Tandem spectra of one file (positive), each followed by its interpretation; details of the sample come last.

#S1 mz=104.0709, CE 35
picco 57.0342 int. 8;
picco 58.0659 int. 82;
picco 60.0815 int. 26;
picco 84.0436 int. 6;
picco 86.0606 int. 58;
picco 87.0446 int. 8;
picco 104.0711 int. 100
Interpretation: Tentatively 3-aminoisobutanoic acid, CC(CN)C(=O)O or a related isomer (C4H9NO2, [M+H]+). Estimated probability 0.56. Eluted at 2.9 min.
Structure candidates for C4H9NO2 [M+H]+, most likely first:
- 34% 3-aminoisobutanoic acid, CC(CN)C(=O)O
- 66% other
Peak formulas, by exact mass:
- 57.0342 C3H5O+ (CH5NO lost)
- 58.0659 C3H8N+ (CH2O2 lost)
- 60.0815 C3H10N+ (CO2 lost)
- 86.0606 C4H8NO+ (H2O lost)
- 87.0446 C4H7O2+ (NH3 lost)
- 104.0711 C4H10NO2+ (precursor)

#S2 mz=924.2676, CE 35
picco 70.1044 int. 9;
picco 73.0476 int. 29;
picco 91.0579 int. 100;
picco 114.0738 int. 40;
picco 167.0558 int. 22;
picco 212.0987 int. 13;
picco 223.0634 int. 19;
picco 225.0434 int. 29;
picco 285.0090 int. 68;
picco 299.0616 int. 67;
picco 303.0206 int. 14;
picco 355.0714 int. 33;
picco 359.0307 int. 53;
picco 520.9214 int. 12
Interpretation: Reads as siloxane background ion. Estimated probability 0.95. Eluted at 2.5 min.

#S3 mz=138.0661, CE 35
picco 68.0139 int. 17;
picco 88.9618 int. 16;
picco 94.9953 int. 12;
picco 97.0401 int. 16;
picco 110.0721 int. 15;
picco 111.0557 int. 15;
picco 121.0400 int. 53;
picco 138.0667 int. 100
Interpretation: C6H8N3O+; most likely C6H7N3O as [M+H]+. No structure assigned. Estimated probability 0.82. Eluted at 2.4 min.
Peak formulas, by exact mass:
- 68.0139 C3H2NO+ (C3H6N2 lost)
- 97.0401 C4H5N2O+ (C2H3N lost)
- 110.0721 C5H8N3+ (CO lost)
- 111.0557 C5H7N2O+ (HCN lost)
- 121.0400 C6H5N2O+ (NH3 lost)
- 138.0667 C6H8N3O+ (precursor)

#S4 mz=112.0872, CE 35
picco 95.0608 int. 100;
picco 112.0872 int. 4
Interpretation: Tentative composition C5H10N3+. Another ion of the same compound would help confirm this. Estimated probability 0.84. Eluted at 2.4 min.
Peak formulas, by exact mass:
- 95.0608 C5H7N2+ (NH3 lost)
- 112.0872 C5H10N3+ (precursor)

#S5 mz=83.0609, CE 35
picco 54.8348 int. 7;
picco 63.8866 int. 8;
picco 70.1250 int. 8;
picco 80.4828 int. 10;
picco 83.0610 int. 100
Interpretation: Tentative composition C4H7N2+. Another ion of the same compound would help confirm this. Eluted at 2.6 min.

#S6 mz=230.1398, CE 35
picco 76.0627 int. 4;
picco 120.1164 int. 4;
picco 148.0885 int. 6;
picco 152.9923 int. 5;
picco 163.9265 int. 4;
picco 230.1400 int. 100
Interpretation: Tentative composition C12H16N5+. Another ion of the same compound would help confirm this. Eluted at 2.8 min.

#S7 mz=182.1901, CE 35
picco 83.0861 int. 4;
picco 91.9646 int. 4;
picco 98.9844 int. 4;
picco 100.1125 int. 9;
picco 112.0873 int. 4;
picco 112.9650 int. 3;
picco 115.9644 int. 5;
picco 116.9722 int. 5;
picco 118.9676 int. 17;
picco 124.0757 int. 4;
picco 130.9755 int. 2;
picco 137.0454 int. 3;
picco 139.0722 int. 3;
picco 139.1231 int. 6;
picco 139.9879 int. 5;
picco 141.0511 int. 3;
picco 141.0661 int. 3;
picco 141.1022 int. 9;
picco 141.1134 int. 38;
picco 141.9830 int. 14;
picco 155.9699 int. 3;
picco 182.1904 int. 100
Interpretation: Tentative composition C12H24N+. Eluted at 2.5 min.

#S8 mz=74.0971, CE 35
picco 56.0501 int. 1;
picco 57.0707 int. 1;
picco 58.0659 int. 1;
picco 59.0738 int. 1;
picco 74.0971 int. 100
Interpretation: The ion is C4H12N+. Estimated probability 1.00. Eluted at 3.0 min.
Structure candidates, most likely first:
- 30% Tetramethylammonium, C[N+](C)(C)C as [M]+
- 9% N,N-Dimethylethylamine, CCN(C)C as [M+H]+
- 61% other
Peak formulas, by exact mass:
- 57.0707 C4H9+ (NH3 lost)
- 58.0659 C3H8N+ (CH4 lost)
- 74.0971 C4H12N+ (precursor)

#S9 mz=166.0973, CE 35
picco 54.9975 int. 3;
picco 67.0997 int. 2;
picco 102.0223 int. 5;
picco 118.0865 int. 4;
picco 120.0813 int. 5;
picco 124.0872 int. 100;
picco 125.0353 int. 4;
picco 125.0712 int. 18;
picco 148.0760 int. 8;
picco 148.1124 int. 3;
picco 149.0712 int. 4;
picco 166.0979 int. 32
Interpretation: C8H12N3O+; most likely C8H11N3O as [M+H]+. No structure assigned. Estimated probability 0.84. Eluted at 2.8 min.
Peak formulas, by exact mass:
- 124.0872 C6H10N3+ (C2H2O lost)
- 125.0712 C6H9N2O+ (C2H3N lost)
- 166.0979 C8H12N3O+ (precursor)

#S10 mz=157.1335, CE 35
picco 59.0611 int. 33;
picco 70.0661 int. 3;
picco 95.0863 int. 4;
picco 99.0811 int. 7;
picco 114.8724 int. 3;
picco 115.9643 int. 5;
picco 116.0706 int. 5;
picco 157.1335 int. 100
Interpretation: C8H17N2O+; most likely C8H16N2O as [M+H]+. No structure assigned. Estimated probability 0.79. Eluted at 2.5 min.
Peak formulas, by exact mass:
- 59.0611 C2H7N2+ (C6H10O lost)
- 70.0661 C4H8N+ (C4H9NO lost)
- 95.0863 C7H11+ (CH6N2O lost)
- 99.0811 C6H11O+ (C2H6N2 lost)
- 157.1335 C8H17N2O+ (precursor)

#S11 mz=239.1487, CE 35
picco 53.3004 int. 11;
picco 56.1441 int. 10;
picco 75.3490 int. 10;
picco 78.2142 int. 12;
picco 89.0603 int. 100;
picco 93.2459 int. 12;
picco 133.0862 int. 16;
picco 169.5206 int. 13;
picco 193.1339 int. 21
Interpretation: Tentatively pentaethylene glycol, OCCOCCOCCOCCOCCO (C10H22O6, [M+H]+). Estimated probability 0.54. Eluted at 2.8 min.
Structure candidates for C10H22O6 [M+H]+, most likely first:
- 54% pentaethylene glycol, OCCOCCOCCOCCOCCO
- 46% other
Peak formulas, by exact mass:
- 89.0603 C4H9O2+
- 133.0862 C6H13O3+

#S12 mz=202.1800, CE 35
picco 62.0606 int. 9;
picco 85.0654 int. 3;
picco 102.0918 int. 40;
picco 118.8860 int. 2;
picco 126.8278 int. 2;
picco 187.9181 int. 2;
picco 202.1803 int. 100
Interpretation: Tentatively 4-Hydroxy-1-(2-hydroxyethyl)-2,2,6,6-tetramethylpiperidine, CC1(C)CC(O)CC(C)(C)N1CCO or a related isomer (C11H23NO2, [M+H]+). Likely class: Piperidines. Estimated probability 0.52. Eluted at 2.8 min.
Structure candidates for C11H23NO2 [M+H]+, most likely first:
- 39% 4-Hydroxy-1-(2-hydroxyethyl)-2,2,6,6-tetramethylpiperidine, CC1(C)CC(O)CC(C)(C)N1CCO
- 4% 1-(2-hydroxyethyl)-2,2,5,6-tetramethylpiperidin-4-ol, CC1C(O)CC(C)(C)N(CCO)C1C
- 4% 1-(2-hydroxyethyl)-2,2,5,5-tetramethylpiperidin-4-ol, CC1(C)CN(CCO)C(C)(C)CC1O
- 53% other
Peak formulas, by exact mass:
- 62.0606 C2H8NO+
- 85.0654 C5H9O+
- 102.0918 C5H12NO+
- 202.1803 C11H24NO2+ (precursor)

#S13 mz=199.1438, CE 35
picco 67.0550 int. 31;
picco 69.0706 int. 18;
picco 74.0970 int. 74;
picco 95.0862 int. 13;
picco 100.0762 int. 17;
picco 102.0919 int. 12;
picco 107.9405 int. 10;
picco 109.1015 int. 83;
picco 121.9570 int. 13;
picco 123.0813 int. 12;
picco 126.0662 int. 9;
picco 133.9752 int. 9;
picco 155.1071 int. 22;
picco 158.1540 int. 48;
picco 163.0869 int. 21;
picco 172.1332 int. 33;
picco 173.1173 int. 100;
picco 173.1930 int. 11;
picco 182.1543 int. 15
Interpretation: The ion is C10H19N2O2+. Estimated probability 0.96. The spectrum may be mixed. Eluted at 2.6 min.
Peak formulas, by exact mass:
- 67.0550 C5H7+
- 69.0706 C5H9+
- 74.0970 C4H12N+
- 95.0862 C7H11+
- 100.0762 C5H10NO+ (C5H9NO lost)
- 102.0919 C5H12NO+ (C5H7NO lost)
- 109.1015 C8H13+ (C2H6N2O2 lost)
- 123.0813 C8H11O+ (C2H8N2O lost)
- 155.1071 C9H15O2+ (CH4N2 lost)
- 172.1332 C9H18NO2+ (HCN lost)

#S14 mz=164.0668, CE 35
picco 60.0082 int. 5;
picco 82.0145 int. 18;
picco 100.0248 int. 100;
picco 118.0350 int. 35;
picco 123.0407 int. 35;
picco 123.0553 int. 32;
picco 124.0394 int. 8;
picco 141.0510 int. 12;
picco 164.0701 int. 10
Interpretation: Probably not a sample metabolite as such: magnesium adduct ion, MgC6H10N3O+. Estimated probability 0.56. Eluted at 2.9 min.

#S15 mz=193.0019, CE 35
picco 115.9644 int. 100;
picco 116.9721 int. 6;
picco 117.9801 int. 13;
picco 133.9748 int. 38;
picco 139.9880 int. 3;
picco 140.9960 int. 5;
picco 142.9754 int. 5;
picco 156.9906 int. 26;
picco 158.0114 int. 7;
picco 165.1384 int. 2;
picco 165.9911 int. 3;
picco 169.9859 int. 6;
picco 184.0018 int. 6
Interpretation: Reads as inorganic or metal-containing ion. Estimated probability 0.80. Eluted at 3.0 min.

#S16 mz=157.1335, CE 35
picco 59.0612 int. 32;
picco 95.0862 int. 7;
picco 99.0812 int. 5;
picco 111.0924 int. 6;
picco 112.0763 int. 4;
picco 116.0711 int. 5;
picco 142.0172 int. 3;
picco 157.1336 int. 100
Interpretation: C8H17N2O+; most likely C8H16N2O as [M+H]+. No structure assigned. Estimated probability 0.80. Eluted at 3.1 min.
Peak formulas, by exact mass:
- 59.0612 C2H7N2+ (C6H10O lost)
- 95.0862 C7H11+ (CH6N2O lost)
- 99.0812 C6H11O+ (C2H6N2 lost)
- 111.0924 C6H11N2+ (C2H6O lost)
- 112.0763 C6H10NO+ (C2H7N lost)
- 157.1336 C8H17N2O+ (precursor)

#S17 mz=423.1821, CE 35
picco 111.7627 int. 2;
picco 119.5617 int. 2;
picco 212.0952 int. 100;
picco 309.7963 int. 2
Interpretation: The ion is C14H35N2O8S2+. Another ion of the same compound would help confirm this. Estimated probability 0.92. Eluted at 2.4 min.

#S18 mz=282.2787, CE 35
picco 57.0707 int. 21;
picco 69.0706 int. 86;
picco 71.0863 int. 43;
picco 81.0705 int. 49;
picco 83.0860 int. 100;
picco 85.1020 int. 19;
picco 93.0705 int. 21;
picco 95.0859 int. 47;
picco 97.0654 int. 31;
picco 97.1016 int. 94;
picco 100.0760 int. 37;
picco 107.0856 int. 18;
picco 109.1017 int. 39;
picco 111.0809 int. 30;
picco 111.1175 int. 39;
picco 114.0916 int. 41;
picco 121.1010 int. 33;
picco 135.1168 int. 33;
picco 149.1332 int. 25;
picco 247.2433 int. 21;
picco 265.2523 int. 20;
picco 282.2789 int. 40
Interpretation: Tentative composition C18H36NO+. A better scan would help confirm this. Estimated probability 0.71. Eluted at 2.8 min.
Peak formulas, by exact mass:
- 57.0707 C4H9+
- 69.0706 C5H9+
- 71.0863 C5H11+
- 81.0705 C6H9+
- 83.0860 C6H11+
- 85.1020 C6H13+
- 93.0705 C7H9+
- 95.0859 C7H11+
- 97.0654 C6H9O+
- 97.1016 C7H13+
- 100.0760 C5H10NO+
- 107.0856 C8H11+
- 109.1017 C8H13+
- 111.0809 C7H11O+
- 111.1175 C8H15+
- 114.0916 C6H12NO+
- 121.1010 C9H13+
- 135.1168 C10H15+
- 149.1332 C11H17+
- 247.2433 C18H31+ (H2O + NH3 lost)
- 265.2523 C18H33O+ (NH3 lost)
- 282.2789 C18H36NO+ (precursor)

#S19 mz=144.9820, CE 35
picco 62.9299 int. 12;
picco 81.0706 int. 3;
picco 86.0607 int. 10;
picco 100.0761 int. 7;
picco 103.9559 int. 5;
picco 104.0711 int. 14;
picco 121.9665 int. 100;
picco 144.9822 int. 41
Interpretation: Reads as inorganic or metal-containing ion. Estimated probability 0.80. Eluted at 2.8 min.

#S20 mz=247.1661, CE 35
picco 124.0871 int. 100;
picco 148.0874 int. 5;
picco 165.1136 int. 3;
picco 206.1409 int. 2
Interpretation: Tentative composition C12H19N6+. A better scan would help confirm this. Estimated probability 0.73. Eluted at 2.6 min.
Peak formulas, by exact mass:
- 124.0871 C6H10N3+
- 148.0874 C8H10N3+ (C4H9N3 lost)

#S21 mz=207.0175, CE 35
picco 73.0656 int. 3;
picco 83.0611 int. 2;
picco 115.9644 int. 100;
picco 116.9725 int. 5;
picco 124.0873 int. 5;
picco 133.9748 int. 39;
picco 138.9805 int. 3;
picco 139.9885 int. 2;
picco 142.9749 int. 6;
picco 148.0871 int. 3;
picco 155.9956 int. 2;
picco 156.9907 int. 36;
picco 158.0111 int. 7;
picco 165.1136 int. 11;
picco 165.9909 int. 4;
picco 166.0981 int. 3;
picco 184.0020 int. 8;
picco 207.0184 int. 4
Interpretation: Reads as inorganic or metal-containing ion. Estimated probability 0.80. Eluted at 3.0 min.

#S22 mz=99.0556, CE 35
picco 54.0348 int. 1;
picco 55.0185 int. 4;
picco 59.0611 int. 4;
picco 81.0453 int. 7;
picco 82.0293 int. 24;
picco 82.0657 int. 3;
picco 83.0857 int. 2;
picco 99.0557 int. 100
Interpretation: C4H7N2O+; most likely C4H6N2O as [M+H]+. No structure assigned. Estimated probability 0.84. Eluted at 2.7 min.
Peak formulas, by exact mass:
- 54.0348 C3H4N+ (CH3NO lost)
- 55.0185 C3H3O+ (CH4N2 lost)
- 81.0453 C4H5N2+ (H2O lost)
- 82.0293 C4H4NO+ (NH3 lost)
- 99.0557 C4H7N2O+ (precursor)

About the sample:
Run details: blank or medium control
